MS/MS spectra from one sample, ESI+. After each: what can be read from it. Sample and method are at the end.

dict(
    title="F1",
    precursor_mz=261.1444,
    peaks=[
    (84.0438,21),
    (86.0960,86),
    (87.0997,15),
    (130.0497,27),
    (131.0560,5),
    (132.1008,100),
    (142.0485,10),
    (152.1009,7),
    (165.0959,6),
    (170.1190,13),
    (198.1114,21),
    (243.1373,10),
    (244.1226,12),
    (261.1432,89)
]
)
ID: Tentatively gamma-Glutamylleucine, CC(C)CC(NC(=O)CCC(N)C(=O)O)C(=O)O or a related isomer (C11H20N2O5, [M+H]+). A better scan would help confirm this. Estimated probability 0.54. Eluted at 128 s.
Peak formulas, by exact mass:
  84.0438 C4H6NO+
  86.0960 C5H12N+
  130.0497 C5H8NO3+
  132.1008 C6H14NO2+
  198.1114 C10H16NO3+ (loss of CH5NO2)
  261.1432 precursor
Structure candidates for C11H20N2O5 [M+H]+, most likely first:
  gamma-Glutamylleucine, CC(C)CC(NC(=O)CCC(N)C(=O)O)C(=O)O: 0.40
  gamma-Glu-Ile, CCC(C)C(NC(=O)CCC(N)C(=O)O)C(=O)O: 0.22
  Glu-Leu, CC(C)CC(NC(=O)C(N)CCC(=O)O)C(=O)O: 0.04
  other: 0.34

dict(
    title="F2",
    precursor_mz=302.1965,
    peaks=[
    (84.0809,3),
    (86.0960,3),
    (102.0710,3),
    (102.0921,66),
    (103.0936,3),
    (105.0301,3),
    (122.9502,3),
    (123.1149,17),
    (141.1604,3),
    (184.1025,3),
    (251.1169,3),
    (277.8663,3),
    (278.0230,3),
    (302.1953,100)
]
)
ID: Tentative composition C15H28NO5+. A better scan would help confirm this. Eluted at 128 s.

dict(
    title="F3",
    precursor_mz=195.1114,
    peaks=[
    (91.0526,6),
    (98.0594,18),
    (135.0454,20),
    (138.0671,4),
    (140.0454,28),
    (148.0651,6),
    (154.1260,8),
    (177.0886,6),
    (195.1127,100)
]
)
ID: Possibly a dimer of the ion at 98.0594. Fragments with one fitting formula: 98.0594 C5H8NO+. Eluted at 128 s.

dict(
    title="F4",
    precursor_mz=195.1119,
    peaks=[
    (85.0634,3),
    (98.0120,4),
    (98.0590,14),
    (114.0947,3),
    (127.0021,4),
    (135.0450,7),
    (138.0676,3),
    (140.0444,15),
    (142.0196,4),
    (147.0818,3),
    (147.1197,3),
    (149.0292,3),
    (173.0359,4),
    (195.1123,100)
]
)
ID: Tentative composition C10H15N2O2+. A better scan would help confirm this. Eluted at 129 s.

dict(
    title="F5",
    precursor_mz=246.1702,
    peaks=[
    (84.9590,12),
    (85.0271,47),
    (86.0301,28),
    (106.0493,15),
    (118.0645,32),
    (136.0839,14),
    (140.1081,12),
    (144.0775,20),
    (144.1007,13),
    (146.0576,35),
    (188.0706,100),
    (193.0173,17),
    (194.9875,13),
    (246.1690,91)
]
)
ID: The ion is C12H24NO4+. A better scan would help confirm this. Eluted at 130 s.

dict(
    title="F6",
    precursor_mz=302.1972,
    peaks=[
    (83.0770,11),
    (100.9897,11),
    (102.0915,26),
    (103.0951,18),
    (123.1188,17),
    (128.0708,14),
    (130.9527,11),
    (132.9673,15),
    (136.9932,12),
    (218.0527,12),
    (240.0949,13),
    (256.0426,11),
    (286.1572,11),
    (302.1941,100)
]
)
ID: Fragments with one fitting formula: 128.0708 C6H10NO2+, 102.0915 C5H12NO+. Eluted at 130 s.

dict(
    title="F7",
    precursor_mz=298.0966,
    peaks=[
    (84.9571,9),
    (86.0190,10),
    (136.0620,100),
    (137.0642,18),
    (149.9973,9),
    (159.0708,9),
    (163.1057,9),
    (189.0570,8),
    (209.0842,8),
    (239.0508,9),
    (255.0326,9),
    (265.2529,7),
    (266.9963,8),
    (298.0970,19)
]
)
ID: Tentatively 5'-methylthioadenosine, CSCC1OC(n2cnc3c(N)ncnc32)C(O)C1O or a related isomer (C11H15N5O3S, [M+H]+). Estimated probability 0.56. Eluted at 130 s.
Peak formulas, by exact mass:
  136.0620 C5H6N5+
  189.0570 C8H13O3S+
  209.0842 C9H13N4S+ (loss of C2H3NO3)
  298.0970 precursor
Structure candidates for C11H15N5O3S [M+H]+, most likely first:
  5'-methylthioadenosine, CSCC1OC(n2cnc3c(N)ncnc32)C(O)C1O: 0.11
  CC1(n2cnc3c(N)ncnc32)OC(CO)C(O)C1S: 0.04
  other: 0.85

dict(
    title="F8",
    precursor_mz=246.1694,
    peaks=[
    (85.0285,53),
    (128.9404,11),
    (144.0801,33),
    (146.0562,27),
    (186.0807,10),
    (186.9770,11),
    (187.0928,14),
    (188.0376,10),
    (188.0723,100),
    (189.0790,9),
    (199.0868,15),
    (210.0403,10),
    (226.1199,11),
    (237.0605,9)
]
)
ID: Fragments with one fitting formula: 85.0285 C4H5O2+. Eluted at 132 s.

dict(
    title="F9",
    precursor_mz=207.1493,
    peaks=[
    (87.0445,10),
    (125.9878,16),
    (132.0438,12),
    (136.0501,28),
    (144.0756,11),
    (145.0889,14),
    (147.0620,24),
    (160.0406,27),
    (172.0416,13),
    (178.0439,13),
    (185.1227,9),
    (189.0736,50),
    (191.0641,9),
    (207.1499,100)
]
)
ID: Not annotated. Eluted at 135 s.

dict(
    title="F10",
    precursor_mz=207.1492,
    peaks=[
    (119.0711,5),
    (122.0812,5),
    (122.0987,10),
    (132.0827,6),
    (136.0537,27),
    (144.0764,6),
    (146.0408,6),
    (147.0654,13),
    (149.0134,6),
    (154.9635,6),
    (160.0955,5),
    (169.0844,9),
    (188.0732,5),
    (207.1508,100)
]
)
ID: Unassigned. Eluted at 136 s.

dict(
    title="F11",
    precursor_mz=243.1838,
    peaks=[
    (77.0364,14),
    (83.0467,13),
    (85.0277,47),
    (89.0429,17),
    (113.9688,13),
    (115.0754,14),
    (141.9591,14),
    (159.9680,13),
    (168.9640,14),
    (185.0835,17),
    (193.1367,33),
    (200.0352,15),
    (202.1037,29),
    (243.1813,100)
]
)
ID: No annotation. Eluted at 137 s.

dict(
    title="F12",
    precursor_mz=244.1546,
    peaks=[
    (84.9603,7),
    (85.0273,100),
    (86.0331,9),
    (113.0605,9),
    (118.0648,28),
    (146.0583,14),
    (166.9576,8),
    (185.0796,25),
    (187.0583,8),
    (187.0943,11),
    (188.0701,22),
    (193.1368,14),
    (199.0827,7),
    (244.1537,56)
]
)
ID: The ion is C12H22NO4+. Class: Fatty Acyls. A better scan would help confirm this. Estimated probability 0.92. Eluted at 138 s.
Peak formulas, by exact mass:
  85.0273 C4H5O2+
  118.0648 C8H8N+
  185.0796 C9H13O4+ (loss of C3H9N)
  244.1537 precursor

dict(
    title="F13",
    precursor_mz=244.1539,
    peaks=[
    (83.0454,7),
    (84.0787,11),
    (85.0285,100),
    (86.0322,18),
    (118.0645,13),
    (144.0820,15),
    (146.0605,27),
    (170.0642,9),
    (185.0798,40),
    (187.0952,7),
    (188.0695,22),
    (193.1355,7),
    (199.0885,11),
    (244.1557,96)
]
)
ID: Losses from the precursor: C3H9N to 185.0798. Fragments with one fitting formula: 85.0285 C4H5O2+. Eluted at 139 s.

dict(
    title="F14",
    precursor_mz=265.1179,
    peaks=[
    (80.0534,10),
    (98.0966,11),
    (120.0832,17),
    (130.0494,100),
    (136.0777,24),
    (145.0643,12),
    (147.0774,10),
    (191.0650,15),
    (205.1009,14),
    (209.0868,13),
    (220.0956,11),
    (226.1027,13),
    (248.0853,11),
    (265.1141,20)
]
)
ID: Likely Phenylacetylglutamine, NC(=O)CCC(NC(=O)Cc1ccccc1)C(=O)O or a close isomer (C13H16N2O4, [M+H]+). Estimated probability 0.77. Eluted at 139 s.
Peak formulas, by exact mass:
  98.0966 C6H12N+
  130.0494 C5H8NO3+
  145.0643 C10H9O+
  220.0956 C12H14NO3+ (loss of CH3NO)
Structure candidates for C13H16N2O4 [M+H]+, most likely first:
  Phenylacetylglutamine, NC(=O)CCC(NC(=O)Cc1ccccc1)C(=O)O: 0.36
  other: 0.64

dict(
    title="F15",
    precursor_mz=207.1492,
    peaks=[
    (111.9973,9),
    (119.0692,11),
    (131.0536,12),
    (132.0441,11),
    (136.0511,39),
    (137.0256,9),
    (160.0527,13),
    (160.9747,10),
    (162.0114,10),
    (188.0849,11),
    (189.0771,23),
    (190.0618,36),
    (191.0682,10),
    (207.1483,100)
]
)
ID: No confident match or formula. Eluted at 140 s.

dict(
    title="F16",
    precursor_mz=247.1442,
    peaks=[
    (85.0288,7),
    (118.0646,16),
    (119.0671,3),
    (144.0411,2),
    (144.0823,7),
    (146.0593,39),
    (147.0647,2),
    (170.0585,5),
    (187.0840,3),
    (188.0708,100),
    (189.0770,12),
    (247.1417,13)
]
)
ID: The ion is C14H19N2O2+. A better scan would help confirm this. Estimated probability 0.97. Eluted at 141 s.
Peak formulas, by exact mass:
  85.0288 C4H5O2+
  118.0646 C8H8N+
  146.0593 C9H8NO+
  188.0708 C11H10NO2+ (loss of C3H9N)
  247.1417 precursor

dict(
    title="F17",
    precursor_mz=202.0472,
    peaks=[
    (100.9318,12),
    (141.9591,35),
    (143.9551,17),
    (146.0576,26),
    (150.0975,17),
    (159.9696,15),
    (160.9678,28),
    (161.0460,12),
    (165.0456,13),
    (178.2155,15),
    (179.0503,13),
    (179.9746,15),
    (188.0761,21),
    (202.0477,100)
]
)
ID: Tentative composition C9H9NNaO3+. Another ion of the same compound would help confirm this. Some main peaks are unassigned, so the spectrum may be mixed. Eluted at 141 s.

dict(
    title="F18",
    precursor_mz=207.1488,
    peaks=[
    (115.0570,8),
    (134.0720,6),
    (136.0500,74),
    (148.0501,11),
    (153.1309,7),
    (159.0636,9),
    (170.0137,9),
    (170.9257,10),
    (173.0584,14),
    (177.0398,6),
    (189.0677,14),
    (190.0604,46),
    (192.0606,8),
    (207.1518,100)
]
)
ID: Not annotated. Eluted at 142 s.

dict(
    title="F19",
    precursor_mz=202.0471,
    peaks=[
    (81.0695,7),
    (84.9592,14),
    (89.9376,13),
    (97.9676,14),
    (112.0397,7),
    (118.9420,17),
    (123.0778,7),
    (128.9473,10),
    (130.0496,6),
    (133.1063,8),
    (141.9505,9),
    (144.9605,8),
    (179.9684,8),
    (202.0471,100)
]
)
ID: Tentative composition C9H9NNaO3+. Another ion of the same compound would help confirm this. Eluted at 142 s.

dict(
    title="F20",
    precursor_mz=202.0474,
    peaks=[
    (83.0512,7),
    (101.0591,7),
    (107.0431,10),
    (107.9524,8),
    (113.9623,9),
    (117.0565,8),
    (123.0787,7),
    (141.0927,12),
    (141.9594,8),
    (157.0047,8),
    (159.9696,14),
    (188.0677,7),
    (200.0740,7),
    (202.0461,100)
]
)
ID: Tentative composition C9H9NNaO3+. Another ion of the same compound would help confirm this. Eluted at 143 s.

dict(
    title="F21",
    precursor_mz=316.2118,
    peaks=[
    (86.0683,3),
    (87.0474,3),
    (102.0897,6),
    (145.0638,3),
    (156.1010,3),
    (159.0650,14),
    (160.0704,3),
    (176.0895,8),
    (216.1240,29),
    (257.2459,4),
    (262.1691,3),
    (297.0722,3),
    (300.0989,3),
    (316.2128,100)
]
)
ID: Tentative composition C16H30NO5+. A better scan would help confirm this. Eluted at 143 s.

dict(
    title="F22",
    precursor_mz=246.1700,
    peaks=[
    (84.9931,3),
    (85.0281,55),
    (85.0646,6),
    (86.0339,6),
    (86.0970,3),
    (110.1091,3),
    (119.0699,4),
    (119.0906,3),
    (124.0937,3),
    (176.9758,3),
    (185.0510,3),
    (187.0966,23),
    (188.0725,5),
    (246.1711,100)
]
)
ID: Losses from the precursor: C3H9N to 187.0966. Fragments with one fitting formula: 119.0699 C5H11O3+, 85.0646 C5H9O+, 85.0281 C4H5O2+. Eluted at 144 s.

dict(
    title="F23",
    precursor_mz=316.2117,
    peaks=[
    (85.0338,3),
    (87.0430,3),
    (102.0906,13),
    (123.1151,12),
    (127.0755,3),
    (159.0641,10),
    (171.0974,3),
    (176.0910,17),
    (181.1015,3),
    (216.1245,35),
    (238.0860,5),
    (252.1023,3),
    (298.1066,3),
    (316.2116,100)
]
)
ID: Ion C16H30NO5+, likely [M+H]+ of C16H29NO5; structure open. Eluted at 144 s.

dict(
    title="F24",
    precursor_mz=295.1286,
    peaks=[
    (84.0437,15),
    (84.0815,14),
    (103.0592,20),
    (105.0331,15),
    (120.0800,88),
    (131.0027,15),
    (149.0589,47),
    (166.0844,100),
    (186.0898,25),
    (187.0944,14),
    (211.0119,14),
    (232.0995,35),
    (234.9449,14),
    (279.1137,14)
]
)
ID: The ion is C14H19N2O5+. Eluted at 144 s.

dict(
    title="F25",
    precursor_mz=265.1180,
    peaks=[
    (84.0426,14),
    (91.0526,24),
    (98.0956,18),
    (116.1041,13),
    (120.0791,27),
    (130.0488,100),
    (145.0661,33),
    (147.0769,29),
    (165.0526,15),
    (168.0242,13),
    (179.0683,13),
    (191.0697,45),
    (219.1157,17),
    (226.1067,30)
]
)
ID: [M+H]+ of C13H16N2O4; best candidate, uncertain: Phenylacetylglutamine, NC(=O)CCC(NC(=O)Cc1ccccc1)C(=O)O. Estimated probability 0.56. Eluted at 145 s.
Peak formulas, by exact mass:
  98.0956 C6H12N+
  130.0488 C5H8NO3+
  147.0769 C5H11N2O3+
  191.0697 C11H11O3+ (loss of C2H6N2O)
  226.1067 C11H16NO4+ (loss of C2HN)
Structure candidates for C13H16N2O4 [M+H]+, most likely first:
  Phenylacetylglutamine, NC(=O)CCC(NC(=O)Cc1ccccc1)C(=O)O: 0.56
  other: 0.44

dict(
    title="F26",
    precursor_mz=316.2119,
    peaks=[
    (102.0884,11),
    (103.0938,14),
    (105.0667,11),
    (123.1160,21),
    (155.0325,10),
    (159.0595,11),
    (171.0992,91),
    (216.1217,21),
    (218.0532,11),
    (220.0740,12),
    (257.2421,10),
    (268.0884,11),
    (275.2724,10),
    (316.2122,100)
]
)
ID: Tentative composition C16H30NO5+. A better scan would help confirm this. Eluted at 146 s.

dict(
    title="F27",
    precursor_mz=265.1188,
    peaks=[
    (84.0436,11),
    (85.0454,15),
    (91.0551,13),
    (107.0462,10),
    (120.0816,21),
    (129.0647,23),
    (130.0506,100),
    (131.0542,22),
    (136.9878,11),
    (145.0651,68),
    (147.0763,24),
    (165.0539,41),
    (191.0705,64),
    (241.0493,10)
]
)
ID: The ion is C13H17N2O4+. A better scan would help confirm this. Estimated probability 0.95. Eluted at 147 s.
Peak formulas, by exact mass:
  84.0436 C4H6NO+
  129.0647 C5H9N2O2+
  145.0651 C10H9O+
  147.0763 C5H11N2O3+
  165.0539 C9H9O3+
  191.0705 C11H11O3+ (loss of C2H6N2O)

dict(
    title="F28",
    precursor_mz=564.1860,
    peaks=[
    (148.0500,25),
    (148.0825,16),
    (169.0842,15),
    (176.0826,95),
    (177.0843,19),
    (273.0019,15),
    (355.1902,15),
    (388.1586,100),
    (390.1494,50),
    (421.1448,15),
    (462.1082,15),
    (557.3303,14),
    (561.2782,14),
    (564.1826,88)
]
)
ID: Ion C25H31ClN5O8+, likely [M+H]+ of C25H30ClN5O8; structure open. A better scan would help confirm this. Estimated probability 0.74. Eluted at 149 s.
Peak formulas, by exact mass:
  148.0500 C7H6N3O+
  169.0842 C4H14ClN4O+
  176.0826 C8H15ClNO+
  462.1082 C24H19ClN4O4+•
  564.1826 precursor
Structure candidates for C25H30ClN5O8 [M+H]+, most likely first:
  O=C(O)C1OC(Oc2ccc(N3CCN(CCCn4nc5ccccn5c4=O)CC3)cc2Cl)C(O)C(O)C1O (in silico): 0.15
  other: 0.85

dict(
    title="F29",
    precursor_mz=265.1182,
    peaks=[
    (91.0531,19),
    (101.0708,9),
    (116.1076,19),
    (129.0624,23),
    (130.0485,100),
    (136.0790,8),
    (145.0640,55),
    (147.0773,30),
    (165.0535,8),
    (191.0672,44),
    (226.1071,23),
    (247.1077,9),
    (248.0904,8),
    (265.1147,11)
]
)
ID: The ion is C13H17N2O4+. A better scan would help confirm this. Eluted at 149 s.

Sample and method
Sample origin: Homo sapiens
MS platform: maXis 4G
Preparation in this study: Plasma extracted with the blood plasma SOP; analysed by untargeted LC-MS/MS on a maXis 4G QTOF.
Clinical group: healthy
Material: blood plasma
Data set: Nobel twin study blood plasma
